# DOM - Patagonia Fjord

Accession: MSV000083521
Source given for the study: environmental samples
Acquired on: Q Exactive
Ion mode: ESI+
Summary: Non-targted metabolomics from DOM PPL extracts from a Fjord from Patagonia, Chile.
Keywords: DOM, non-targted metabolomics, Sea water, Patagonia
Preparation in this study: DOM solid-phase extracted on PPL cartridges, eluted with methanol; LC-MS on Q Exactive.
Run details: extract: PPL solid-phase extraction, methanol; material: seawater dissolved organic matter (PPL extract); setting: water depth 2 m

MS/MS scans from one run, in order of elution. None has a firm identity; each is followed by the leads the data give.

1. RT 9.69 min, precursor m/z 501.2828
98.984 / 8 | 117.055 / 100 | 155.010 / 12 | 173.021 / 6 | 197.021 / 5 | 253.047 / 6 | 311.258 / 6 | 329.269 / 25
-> A weak lead: LPG 16:0;O, C22H45O10P, [M+H]+.
Annotated peaks: 98.984: H4O4P+; 117.055: C5H9O3+; 155.010: C3H8O5P+; 173.021: C3H10O6P+; 197.021: C5H10O6P+; 253.047: C8H14O7P+; 311.258: C19H35O3+ loss of C3H11O7P; 329.269: C19H37O4+ loss of C3H9O6P

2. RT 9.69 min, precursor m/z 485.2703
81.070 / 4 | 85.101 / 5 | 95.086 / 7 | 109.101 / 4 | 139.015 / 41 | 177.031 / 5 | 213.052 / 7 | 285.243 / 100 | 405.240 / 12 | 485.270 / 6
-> Fragments with one fitting formula: 95.086 C7H11+, 85.101 C6H13+.

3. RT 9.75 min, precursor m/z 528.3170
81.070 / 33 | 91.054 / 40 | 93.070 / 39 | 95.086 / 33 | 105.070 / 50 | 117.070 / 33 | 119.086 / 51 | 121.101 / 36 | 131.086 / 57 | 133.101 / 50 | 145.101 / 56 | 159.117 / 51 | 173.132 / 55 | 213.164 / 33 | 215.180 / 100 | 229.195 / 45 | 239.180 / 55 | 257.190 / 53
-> Tentative composition C27H46NO9+.
Annotated peaks: 81.070: C6H9+; 91.054: C7H7+; 93.070: C7H9+; 95.086: C7H11+; 105.070: C8H9+; 117.070: C9H9+; 119.086: C9H11+; 131.086: C10H11+; 133.101: C10H13+; 145.101: C11H13+; 159.117: C12H15+; 173.132: C13H17+; 213.164: C16H21+; 215.180: C16H23+; 229.195: C17H25+; 239.180: C18H23+; 257.190: C18H25O+

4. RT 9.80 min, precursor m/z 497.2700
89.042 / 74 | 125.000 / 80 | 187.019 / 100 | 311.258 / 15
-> Tentative formulas, best first: C28H42NaO4S+ (score 0.10, explains 98%).

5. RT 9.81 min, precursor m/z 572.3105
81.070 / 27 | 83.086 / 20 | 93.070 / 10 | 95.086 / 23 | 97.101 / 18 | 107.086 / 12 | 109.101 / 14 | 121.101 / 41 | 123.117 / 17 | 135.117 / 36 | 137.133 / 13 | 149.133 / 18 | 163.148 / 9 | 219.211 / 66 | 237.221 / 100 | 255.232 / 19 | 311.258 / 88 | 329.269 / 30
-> Probably SQMG 16:1, C25H46O11S, as [M+NH4]+.
Annotated peaks: 81.070: C6H9+; 83.086: C6H11+; 93.070: C7H9+; 95.086: C7H11+; 97.101: C7H13+; 107.086: C8H11+; 109.101: C8H13+; 123.117: C9H15+; 135.117: C10H15+; 137.133: C10H17+; 149.133: C11H17+; 163.148: C12H19+; 219.211: C16H27+; 237.221: C16H29O+; 255.232: C16H31O2+; 311.258: C19H35O3+; 329.269: C19H37O4+

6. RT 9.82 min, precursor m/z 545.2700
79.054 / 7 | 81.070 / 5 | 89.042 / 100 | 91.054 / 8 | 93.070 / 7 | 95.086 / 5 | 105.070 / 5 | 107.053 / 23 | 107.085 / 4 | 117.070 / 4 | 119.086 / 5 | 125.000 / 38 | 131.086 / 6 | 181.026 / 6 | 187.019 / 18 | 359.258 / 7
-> Fragments with one fitting formula: 131.086 C10H11+, 105.070 C8H9+, 95.086 C7H11+, 93.070 C7H9+, 91.054 C7H7+, 81.070 C6H9+, 79.054 C6H7+. Tentative formulas, best first: C27H46O7PS+ (score 0.13, explains 100%).

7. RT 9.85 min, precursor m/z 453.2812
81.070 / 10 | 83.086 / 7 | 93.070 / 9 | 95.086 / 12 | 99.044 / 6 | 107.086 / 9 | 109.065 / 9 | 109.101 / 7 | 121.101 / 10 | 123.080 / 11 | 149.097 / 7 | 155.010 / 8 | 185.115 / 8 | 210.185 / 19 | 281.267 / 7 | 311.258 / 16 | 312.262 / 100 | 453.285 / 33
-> Tentative composition C21H43NO7P+. What was isolated is the M+1 isotope of that ion.

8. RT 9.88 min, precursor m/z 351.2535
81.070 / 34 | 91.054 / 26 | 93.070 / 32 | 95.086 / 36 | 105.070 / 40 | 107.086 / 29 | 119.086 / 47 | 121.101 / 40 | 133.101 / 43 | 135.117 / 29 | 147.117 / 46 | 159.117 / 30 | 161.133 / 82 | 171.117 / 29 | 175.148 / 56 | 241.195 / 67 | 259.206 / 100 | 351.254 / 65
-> Probably MG 18:4, C21H34O4, as [M+H]+.
Annotated peaks: 81.070: C6H9+; 91.054: C7H7+; 93.070: C7H9+; 95.086: C7H11+; 105.070: C8H9+; 107.086: C8H11+; 119.086: C9H11+; 133.101: C10H13+; 135.117: C10H15+; 147.117: C11H15+; 159.117: C12H15+ loss of C9H20O4; 161.133: C12H17+ loss of C9H18O4; 171.117: C13H15+ loss of C8H20O4; 175.148: C13H19+ loss of C8H16O4; 241.195: C18H25+ loss of C3H10O4; 259.206: C18H27O+ loss of C3H8O3; 351.254: C21H35O4+ (precursor)

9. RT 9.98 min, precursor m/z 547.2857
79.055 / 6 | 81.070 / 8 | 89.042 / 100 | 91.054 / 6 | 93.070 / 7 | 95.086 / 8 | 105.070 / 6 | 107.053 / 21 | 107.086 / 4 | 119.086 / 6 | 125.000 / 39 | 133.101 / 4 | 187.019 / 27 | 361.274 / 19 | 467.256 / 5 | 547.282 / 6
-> Fragments with one fitting formula: 119.086 C9H11+, 105.070 C8H9+, 95.086 C7H11+, 93.070 C7H9+, 91.054 C7H7+, 81.070 C6H9+, 79.055 C6H7+. Tentative formulas, best first: C27H48O7PS+ (score 0.12, explains 100%).

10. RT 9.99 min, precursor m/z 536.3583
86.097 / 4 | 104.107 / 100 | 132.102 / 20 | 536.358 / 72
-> Tentative formulas, best first: C30H50NO7+ (score 0.85, explains 96%). Top candidate: [M+H]+ of C30H49NO7. Under C30H50NO7+: peaks explained: 132.102 C6H14NO2+, 104.107 C5H14NO+, 86.097 C5H12N+.

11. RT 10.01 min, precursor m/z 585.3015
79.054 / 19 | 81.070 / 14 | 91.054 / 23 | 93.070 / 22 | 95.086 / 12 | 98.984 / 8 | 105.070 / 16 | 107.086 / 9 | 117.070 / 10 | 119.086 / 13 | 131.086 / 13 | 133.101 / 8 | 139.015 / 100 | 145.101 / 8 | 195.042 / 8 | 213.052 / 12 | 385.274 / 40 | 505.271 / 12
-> Fragments with one fitting formula: 145.101 C11H13+, 133.101 C10H13+, 131.086 C10H11+, 119.086 C9H11+, 117.070 C9H9+, 107.086 C8H11+, 105.070 C8H9+, 95.086 C7H11+, 93.070 C7H9+, 91.054 C7H7+, 81.070 C6H9+, 79.054 C6H7+. Commonly read as 91.054 (benzyl or tropylium), though other structures fit.

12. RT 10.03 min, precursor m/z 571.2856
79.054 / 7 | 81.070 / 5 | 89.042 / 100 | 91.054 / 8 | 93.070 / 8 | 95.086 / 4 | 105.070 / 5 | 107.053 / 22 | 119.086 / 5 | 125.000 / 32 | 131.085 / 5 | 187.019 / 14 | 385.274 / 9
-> Fragments with one fitting formula: 105.070 C8H9+, 93.070 C7H9+, 91.054 C7H7+, 81.070 C6H9+, 79.054 C6H7+.

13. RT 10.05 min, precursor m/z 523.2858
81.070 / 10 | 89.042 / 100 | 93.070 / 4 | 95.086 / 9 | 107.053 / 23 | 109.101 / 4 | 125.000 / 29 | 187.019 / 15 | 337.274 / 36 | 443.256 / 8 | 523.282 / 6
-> Fragments with one fitting formula: 95.086 C7H11+, 81.070 C6H9+.

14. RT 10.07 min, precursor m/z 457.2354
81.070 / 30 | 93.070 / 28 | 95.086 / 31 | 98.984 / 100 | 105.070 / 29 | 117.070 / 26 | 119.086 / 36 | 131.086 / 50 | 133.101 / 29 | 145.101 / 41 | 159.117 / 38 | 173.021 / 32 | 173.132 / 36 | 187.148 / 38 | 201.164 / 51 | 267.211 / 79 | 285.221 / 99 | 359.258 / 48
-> A weak lead: LPA 20:5, C23H37O7P, [M+H]+.
Annotated peaks: 81.070: C6H9+; 93.070: C7H9+; 95.086: C7H11+; 98.984: H4O4P+; 105.070: C8H9+; 117.070: C9H9+; 119.086: C9H11+; 131.086: C10H11+; 133.101: C10H13+; 145.101: C11H13+; 159.117: C12H15+; 173.021: C3H10O6P+; 173.132: C13H17+; 187.148: C14H19+; 201.164: C15H21+; 267.211: C20H27+ loss of C3H11O7P; 285.221: C20H29O+ loss of C3H9O6P; 359.258: C23H35O3+ loss of H3PO4

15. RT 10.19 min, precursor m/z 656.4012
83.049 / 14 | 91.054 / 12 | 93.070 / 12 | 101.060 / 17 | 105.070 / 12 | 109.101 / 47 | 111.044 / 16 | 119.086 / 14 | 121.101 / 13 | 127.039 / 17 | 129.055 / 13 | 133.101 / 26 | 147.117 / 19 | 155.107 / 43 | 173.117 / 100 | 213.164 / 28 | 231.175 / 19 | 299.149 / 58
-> Likely formula C34H54O11 ([M+NH4]+, ion C34H58NO11+).
Annotated peaks: 83.049: C5H7O+; 91.054: C7H7+; 93.070: C7H9+; 101.060: C5H9O2+; 105.070: C8H9+; 109.101: C8H13+; 111.044: C6H7O2+; 119.086: C9H11+; 127.039: C6H7O3+; 129.055: C6H9O3+; 133.101: C10H13+; 147.117: C11H15+; 155.107: C9H15O2+; 173.117: C9H17O3+; 213.164: C16H21+; 231.175: C16H23O+; 299.149: C15H23O6+

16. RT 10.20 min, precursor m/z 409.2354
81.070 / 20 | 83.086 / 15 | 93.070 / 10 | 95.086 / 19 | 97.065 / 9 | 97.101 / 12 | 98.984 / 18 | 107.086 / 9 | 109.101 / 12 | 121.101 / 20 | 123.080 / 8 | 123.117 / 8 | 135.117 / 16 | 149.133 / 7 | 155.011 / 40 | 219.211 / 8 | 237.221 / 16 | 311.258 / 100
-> A weak lead: LPA 16:1, C19H37O7P, [M+H]+.
Annotated peaks: 81.070: C6H9+; 83.086: C6H11+; 93.070: C7H9+; 95.086: C7H11+; 97.065: C6H9O+; 97.101: C7H13+; 98.984: H4O4P+; 107.086: C8H11+; 109.101: C8H13+; 123.117: C9H15+; 135.117: C10H15+; 149.133: C11H17+; 155.011: C3H8O5P+; 219.211: C16H27+ loss of C3H11O7P; 237.221: C16H29O+ loss of C3H9O6P; 311.258: C19H35O3+ loss of H3PO4

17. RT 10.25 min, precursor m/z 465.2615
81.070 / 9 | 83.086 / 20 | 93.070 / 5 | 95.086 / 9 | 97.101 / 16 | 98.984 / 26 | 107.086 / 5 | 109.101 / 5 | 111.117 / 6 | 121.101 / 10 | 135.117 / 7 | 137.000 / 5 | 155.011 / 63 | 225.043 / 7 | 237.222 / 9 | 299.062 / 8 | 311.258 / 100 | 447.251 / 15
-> Tentative composition C22H42O8P+.
Annotated peaks: 81.070: C6H9+; 83.086: C6H11+; 93.070: C7H9+; 95.086: C7H11+; 97.101: C7H13+; 98.984: H4O4P+; 107.086: C8H11+; 109.101: C8H13+; 111.117: C8H15+; 135.117: C10H15+; 137.000: C3H6O4P+; 155.011: C3H8O5P+; 237.222: C16H29O+; 311.258: C19H35O3+ loss of C3H7O5P; 447.251: C22H40O7P+ loss of H2O

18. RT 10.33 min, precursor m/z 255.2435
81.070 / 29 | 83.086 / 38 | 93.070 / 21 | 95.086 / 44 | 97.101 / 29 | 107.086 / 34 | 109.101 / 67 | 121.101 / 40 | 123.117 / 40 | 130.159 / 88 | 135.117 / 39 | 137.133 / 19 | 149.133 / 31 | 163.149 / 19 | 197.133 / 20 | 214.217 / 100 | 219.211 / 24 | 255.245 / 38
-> Tentative composition C15H31N2O+. The call may need more than this one scan.
Annotated peaks: 81.070: C6H9+ loss of C9H22N2O; 83.086: C6H11+ loss of C9H20N2O; 93.070: C7H9+ loss of C8H22N2O; 95.086: C7H11+ loss of C8H20N2O; 97.101: C7H13+ loss of C8H18N2O; 107.086: C8H11+ loss of C7H20N2O; 109.101: C8H13+ loss of C7H18N2O; 123.117: C9H15+ loss of C6H16N2O; 130.159: C8H20N+ loss of C7H11NO; 135.117: C10H15+ loss of C5H16N2O; 137.133: C10H17+ loss of C5H14N2O; 163.149: C12H19+ loss of C3H12N2O; 214.217: C13H28NO+ loss of C2H3N; 255.245: C15H31N2O+ (precursor)

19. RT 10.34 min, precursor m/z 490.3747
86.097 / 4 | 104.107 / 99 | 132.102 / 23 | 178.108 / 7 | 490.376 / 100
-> Likely LDGCC 16:0, CCCCCCCCCCCCCCCC(=O)OCC(O)COC(OCC[N+](C)(C)C)C(=O)[O-] or a close isomer (C26H51NO7, [M+H]+).
Annotated peaks: 86.097: C5H12N+; 104.107: C5H14NO+; 132.102: C6H14NO2+; 178.108: C7H16NO4+; 490.376: C26H52NO7+ (precursor)
Chance of each structure for C26H51NO7 [M+H]+: LDGCC 16:0, CCCCCCCCCCCCCCCC(=O)OCC(O)COC(OCC[N+](C)(C)C)C(=O)[O-]: 81%; none of these: 19%

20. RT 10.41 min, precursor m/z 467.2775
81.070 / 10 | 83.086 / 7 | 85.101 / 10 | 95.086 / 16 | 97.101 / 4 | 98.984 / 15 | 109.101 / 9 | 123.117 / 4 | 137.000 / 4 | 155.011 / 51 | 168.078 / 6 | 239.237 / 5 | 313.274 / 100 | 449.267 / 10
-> Tentative composition C22H44O8P+. Likely class: Glycerophospholipids.
Annotated peaks: 81.070: C6H9+; 83.086: C6H11+; 85.101: C6H13+; 95.086: C7H11+; 97.101: C7H13+; 98.984: H4O4P+; 109.101: C8H13+; 123.117: C9H15+; 137.000: C3H6O4P+; 155.011: C3H8O5P+; 239.237: C16H31O+; 313.274: C19H37O3+ loss of C3H7O5P; 449.267: C22H42O7P+ loss of H2O

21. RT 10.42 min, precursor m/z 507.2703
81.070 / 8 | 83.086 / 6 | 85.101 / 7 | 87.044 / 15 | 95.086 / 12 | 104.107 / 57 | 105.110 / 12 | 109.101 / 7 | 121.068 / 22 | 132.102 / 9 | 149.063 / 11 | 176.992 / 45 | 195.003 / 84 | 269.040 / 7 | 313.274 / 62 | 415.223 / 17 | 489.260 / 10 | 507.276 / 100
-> Losses from the precursor: H2O to 489.260. Fragments with one fitting formula: 132.102 C6H14NO2+, 109.101 C8H13+, 104.107 C5H14NO+, 95.086 C7H11+, 87.044 C4H7O2+, 85.101 C6H13+, 83.086 C6H11+, 81.070 C6H9+. Commonly read as 104.107 (choline), though other structures fit.

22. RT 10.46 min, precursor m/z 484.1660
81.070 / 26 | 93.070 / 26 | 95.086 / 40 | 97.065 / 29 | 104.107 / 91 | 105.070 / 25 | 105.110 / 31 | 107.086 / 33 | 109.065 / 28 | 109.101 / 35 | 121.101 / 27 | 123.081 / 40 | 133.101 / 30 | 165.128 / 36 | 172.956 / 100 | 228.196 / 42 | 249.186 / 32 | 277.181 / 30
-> Tentative composition C24H32Cl2NO5+. Another ion of the same compound would help confirm this.
Annotated peaks: 81.070: C6H9+; 93.070: C7H9+; 95.086: C7H11+; 97.065: C6H9O+; 104.107: C5H14NO+; 105.070: C8H9+; 107.086: C8H11+; 109.065: C7H9O+; 109.101: C8H13+; 133.101: C10H13+; 165.128: C11H17O+; 172.956: C7H3Cl2O+; 228.196: C13H26NO2+; 249.186: C16H25O2+; 277.181: C17H25O3+

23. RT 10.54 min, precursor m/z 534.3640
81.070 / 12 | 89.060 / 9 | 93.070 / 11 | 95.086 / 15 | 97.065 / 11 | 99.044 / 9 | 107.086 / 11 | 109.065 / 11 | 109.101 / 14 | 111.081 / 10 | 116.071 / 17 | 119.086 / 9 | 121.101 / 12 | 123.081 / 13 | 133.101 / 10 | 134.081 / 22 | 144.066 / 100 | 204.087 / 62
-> Tentative composition C27H52NO9+.
Annotated peaks: 81.070: C6H9+; 89.060: C4H9O2+; 93.070: C7H9+; 95.086: C7H11+; 97.065: C6H9O+; 99.044: C5H7O2+; 107.086: C8H11+; 109.065: C7H9O+; 109.101: C8H13+; 111.081: C7H11O+; 116.071: C5H10NO2+; 119.086: C9H11+; 133.101: C10H13+; 134.081: C5H12NO3+; 144.066: C6H10NO3+; 204.087: C8H14NO5+

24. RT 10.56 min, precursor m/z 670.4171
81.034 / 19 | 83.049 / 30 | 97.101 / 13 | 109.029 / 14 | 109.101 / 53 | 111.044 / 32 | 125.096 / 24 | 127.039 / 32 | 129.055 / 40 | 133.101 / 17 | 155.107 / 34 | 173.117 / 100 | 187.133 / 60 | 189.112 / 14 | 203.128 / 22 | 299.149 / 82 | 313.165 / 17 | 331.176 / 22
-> Likely formula C35H56O11 ([M+NH4]+, ion C35H60NO11+).
Annotated peaks: 81.034: C5H5O+; 83.049: C5H7O+; 97.101: C7H13+; 109.029: C6H5O2+; 109.101: C8H13+; 111.044: C6H7O2+; 125.096: C8H13O+; 127.039: C6H7O3+; 129.055: C6H9O3+; 133.101: C10H13+; 155.107: C9H15O2+; 173.117: C9H17O3+; 187.133: C10H19O3+; 189.112: C9H17O4+; 203.128: C10H19O4+; 299.149: C15H23O6+; 313.165: C16H25O6+; 331.176: C16H27O7+

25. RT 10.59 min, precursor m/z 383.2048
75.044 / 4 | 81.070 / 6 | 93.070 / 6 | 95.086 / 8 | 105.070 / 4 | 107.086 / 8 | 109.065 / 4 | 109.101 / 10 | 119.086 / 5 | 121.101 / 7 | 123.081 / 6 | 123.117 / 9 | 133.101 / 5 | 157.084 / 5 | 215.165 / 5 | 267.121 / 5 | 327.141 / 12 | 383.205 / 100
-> Tentatively Tributyl citrate, CCCCOC(=O)CC(O)(CC(=O)OCCCC)C(=O)OCCCC or a related isomer (C18H32O7, [M+Na]+). Another ion of the same compound would help confirm this.
Annotated peaks: 75.044: C3H7O2+; 81.070: C6H9+; 93.070: C7H9+; 95.086: C7H11+; 105.070: C8H9+; 107.086: C8H11+; 109.065: C7H9O+; 109.101: C8H13+; 119.086: C9H11+; 123.117: C9H15+; 133.101: C10H13+; 157.084: C6H14NaO3+; 215.165: C12H23O3+ loss of C6H9NaO4; 267.121: C12H20NaO5+ loss of C6H12O2; 327.141: C14H24NaO7+ loss of C4H8; 383.205: C18H32NaO7+ (precursor)
